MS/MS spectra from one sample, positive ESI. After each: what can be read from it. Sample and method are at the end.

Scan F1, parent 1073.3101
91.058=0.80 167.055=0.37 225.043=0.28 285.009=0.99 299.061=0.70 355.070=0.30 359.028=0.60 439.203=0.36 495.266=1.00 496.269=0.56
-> Likely siloxane background ion. (p = 0.95). RT = 55.2 min

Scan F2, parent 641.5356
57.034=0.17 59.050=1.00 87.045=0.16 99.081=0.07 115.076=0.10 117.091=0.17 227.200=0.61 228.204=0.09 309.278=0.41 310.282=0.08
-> Low-mass fragments fit 117.091 C6H13O2+, 115.076 C6H11O2+, 99.081 C6H11O+, 87.045 C4H7O2+, 59.050 C3H7O+, 57.034 C3H5O+. RT = 55.2 min

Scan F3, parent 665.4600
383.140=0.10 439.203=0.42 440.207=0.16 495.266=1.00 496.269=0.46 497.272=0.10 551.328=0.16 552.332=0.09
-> Ion formula C42H64O4P+; adduct and structure open. The selected precursor is its M+2 isotope peak. RT = 55.2 min

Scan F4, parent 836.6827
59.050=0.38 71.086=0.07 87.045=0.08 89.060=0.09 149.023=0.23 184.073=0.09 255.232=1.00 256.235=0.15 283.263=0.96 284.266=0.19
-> Low-mass fragments fit 89.060 C4H9O2+, 87.045 C4H7O2+, 71.086 C5H11+, 59.050 C3H7O+. RT = 55.2 min

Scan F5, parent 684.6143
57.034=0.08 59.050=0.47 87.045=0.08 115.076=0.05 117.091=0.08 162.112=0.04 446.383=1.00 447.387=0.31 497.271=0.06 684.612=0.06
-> Low-mass fragments fit 115.076 C6H11O2+, 87.045 C4H7O2+, 59.050 C3H7O+, 57.034 C3H5O+. RT = 55.2 min

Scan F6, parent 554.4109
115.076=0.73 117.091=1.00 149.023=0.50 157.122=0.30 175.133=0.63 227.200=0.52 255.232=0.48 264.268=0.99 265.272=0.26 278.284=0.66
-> Low-mass fragments fit 117.091 C6H13O2+, 115.076 C6H11O2+. RT = 55.2 min

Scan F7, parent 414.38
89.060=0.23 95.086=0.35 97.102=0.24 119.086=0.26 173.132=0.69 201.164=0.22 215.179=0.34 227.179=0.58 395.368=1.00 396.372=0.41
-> Low-mass fragments fit 119.086 C9H11+, 97.102 C7H13+, 95.086 C7H11+, 89.060 C4H9O2+. Possible markers: 89.060 (polyethylene glycol unit). RT = 55.2 min

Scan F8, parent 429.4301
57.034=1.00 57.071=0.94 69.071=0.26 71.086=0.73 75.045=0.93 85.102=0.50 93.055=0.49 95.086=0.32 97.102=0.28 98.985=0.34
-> Low-mass fragments fit 97.102 C7H13+, 95.086 C7H11+, 93.055 C3H9O3+, 85.102 C6H13+, 75.045 C3H7O2+, 71.086 C5H11+, 69.071 C5H9+, 57.071 C4H9+, 57.034 C3H5O+. RT = 55.3 min

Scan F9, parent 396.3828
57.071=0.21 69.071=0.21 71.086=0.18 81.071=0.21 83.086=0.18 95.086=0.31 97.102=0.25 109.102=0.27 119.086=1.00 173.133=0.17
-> Low-mass fragments fit 119.086 C9H11+, 109.102 C8H13+, 97.102 C7H13+, 95.086 C7H11+, 83.086 C6H11+, 81.071 C6H9+, 71.086 C5H11+, 69.071 C5H9+, 57.071 C4H9+. RT = 55.3 min

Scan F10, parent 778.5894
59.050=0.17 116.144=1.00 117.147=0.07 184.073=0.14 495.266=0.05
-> Low-mass fragments fit 116.144 C7H18N+, 59.050 C3H7O+. RT = 55.3 min

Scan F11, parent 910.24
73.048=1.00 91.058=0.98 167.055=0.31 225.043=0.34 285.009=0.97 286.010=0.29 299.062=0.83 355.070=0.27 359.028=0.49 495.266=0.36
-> Likely siloxane background ion. (p = 0.95). RT = 55.4 min

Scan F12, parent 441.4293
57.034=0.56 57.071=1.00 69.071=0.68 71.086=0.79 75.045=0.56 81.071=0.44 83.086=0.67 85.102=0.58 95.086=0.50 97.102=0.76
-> Low-mass fragments fit 97.102 C7H13+, 95.086 C7H11+, 85.102 C6H13+, 83.086 C6H11+, 81.071 C6H9+, 75.045 C3H7O2+, 71.086 C5H11+, 69.071 C5H9+, 57.071 C4H9+, 57.034 C3H5O+. RT = 55.4 min

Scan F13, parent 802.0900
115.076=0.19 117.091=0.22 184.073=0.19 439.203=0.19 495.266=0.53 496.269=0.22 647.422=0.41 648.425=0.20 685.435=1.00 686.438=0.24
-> Low-mass fragments fit 117.091 C6H13O2+, 115.076 C6H11O2+. RT = 55.4 min

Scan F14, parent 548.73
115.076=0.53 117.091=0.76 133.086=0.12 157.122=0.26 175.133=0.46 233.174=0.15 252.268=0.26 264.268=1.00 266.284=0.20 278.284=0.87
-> Low-mass fragments fit 117.091 C6H13O2+, 115.076 C6H11O2+. RT = 55.4 min

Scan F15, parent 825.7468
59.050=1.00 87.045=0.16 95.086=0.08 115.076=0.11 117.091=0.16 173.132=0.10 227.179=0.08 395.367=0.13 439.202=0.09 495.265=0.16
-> Low-mass fragments fit 117.091 C6H13O2+, 115.076 C6H11O2+, 95.086 C7H11+, 87.045 C4H7O2+, 59.050 C3H7O+. RT = 55.5 min

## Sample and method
Source: Theonella swinhoei
Instrument: Q Exactive
Preparation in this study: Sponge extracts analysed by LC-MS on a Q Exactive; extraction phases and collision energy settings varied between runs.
Title: Theonella swinhoei (white chemotype)
Accession: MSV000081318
